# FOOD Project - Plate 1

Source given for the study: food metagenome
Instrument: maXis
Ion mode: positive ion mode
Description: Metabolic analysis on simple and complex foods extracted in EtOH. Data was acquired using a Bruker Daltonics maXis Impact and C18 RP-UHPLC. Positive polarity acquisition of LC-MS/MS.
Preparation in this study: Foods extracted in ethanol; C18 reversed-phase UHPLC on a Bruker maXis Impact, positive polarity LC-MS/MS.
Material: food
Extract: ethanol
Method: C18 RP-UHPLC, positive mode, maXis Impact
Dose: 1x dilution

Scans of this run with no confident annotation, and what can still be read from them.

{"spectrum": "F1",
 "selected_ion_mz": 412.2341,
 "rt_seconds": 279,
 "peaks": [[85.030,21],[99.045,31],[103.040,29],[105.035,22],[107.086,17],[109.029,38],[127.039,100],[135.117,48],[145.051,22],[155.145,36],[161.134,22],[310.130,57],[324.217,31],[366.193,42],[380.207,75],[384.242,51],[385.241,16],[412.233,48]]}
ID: Tentative composition C21H34NO7+. Confidence 0.81.
Peak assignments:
85.030 = C4H5O2+
99.045 = C5H7O2+
103.040 = C4H7O3+
105.035 = C7H5O+
107.086 = C8H11+
109.029 = C6H5O2+
127.039 = C6H7O3+
135.117 = C10H15+
145.051 = C6H9O4+
155.145 = C10H19O+
161.134 = C12H17+
310.130 = C15H20NO6+
324.217 = C18H30NO4+ (loss of C3H4O3)
366.193 = C19H28NO6+ (loss of C2H6O)
380.207 = C20H30NO6+ (loss of CH4O)
384.242 = C20H34NO6+ (loss of CO)
412.233 = precursor

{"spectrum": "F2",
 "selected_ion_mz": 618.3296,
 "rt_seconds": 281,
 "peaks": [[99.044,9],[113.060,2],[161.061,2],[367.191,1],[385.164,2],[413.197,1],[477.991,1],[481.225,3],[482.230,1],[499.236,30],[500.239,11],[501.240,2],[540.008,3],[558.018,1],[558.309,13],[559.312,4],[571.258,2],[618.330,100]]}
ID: Mass differences fit C2H4O2 to 558.309. Ranked ion formulas (unconfirmed): C33H48NO10+ 0.19.

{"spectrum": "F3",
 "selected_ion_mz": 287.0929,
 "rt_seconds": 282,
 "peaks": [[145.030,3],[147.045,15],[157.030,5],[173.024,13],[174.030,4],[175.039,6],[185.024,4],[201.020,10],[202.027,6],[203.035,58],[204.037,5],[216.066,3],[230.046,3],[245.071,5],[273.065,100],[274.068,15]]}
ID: Ion C16H15O5+, likely [M+H]+ of C16H14O5; structure open. Some main peaks are unassigned, so the spectrum may be mixed.

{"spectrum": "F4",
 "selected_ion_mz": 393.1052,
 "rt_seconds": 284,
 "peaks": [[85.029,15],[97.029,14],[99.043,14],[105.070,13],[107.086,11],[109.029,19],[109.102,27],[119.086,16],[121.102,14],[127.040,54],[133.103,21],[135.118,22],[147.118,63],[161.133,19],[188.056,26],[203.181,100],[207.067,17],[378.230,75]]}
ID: Low-mass fragments fit 161.133 C12H17+, 147.118 C11H15+, 135.118 C10H15+, 121.102 C9H13+, 119.086 C9H11+, 109.102 C8H13+, 109.029 C6H5O2+, 107.086 C8H11+, 105.070 C8H9+, 85.029 C4H5O2+.

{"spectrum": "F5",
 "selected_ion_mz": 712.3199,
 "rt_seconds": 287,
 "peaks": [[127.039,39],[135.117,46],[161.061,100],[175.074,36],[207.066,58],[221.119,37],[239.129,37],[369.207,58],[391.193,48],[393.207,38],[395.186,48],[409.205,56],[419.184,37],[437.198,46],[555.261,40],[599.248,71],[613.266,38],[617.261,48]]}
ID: Tentative composition C34H50NO15+. Confidence 0.74.
Peak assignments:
127.039 = C6H7O3+
135.117 = C10H15+
161.061 = C10H9O2+
207.066 = C11H11O4+
221.119 = C13H17O3+
239.129 = C13H19O4+
369.207 = C23H29O4+
391.193 = C25H27O4+
393.207 = C25H29O4+
395.186 = C24H27O5+
409.205 = C25H29O5+
555.261 = C31H39O9+
599.248 = C32H39O11+
613.266 = C33H41O11+ (loss of CH9NO4)
617.261 = C32H41O12+ (loss of C2H9NO3)

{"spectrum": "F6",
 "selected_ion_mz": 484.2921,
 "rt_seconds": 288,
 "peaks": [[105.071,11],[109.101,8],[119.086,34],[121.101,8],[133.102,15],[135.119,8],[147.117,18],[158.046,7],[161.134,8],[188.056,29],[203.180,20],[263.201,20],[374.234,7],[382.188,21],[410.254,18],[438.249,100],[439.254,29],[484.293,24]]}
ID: Tentative composition C25H42NO8+. Confidence 0.53.
Peak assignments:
105.071 = C8H9+
109.101 = C8H13+
119.086 = C9H11+
121.101 = C9H13+
133.102 = C10H13+
135.119 = C10H15+
147.117 = C11H15+
158.046 = C6H8NO4+
161.134 = C12H17+
188.056 = C7H10NO5+
203.180 = C15H23+
263.201 = C17H27O2+
374.234 = C22H32NO4+
382.188 = C19H28NO7+
410.254 = C22H36NO6+ (loss of C3H6O2)
438.249 = C23H36NO7+ (loss of C2H6O)
484.293 = precursor

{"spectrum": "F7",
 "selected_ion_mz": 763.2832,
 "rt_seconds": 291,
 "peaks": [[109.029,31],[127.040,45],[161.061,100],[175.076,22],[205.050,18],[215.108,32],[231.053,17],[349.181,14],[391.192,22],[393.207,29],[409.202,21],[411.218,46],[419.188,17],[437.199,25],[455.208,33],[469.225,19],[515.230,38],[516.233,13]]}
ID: Ion C37H47O17+, likely [M+H]+ of C37H46O17; structure open. Confidence 0.77.
Peak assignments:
109.029 = C6H5O2+
127.040 = C6H7O3+
161.061 = C10H9O2+
175.076 = C11H11O2+
205.050 = C11H9O4+
215.108 = C14H15O2+
349.181 = C23H25O3+
391.192 = C25H27O4+
393.207 = C25H29O4+
409.202 = C25H29O5+
411.218 = C25H31O5+
419.188 = C26H27O5+
437.199 = C26H29O6+
455.208 = C26H31O7+
469.225 = C27H33O7+
515.230 = C28H35O9+

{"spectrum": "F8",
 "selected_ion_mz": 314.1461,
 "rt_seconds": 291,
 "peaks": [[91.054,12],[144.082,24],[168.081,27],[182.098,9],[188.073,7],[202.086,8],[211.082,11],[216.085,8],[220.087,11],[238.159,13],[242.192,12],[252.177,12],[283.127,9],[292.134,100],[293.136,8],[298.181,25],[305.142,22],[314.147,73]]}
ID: Low-mass fragments fit 144.082 C10H10N+, 91.054 C7H7+.
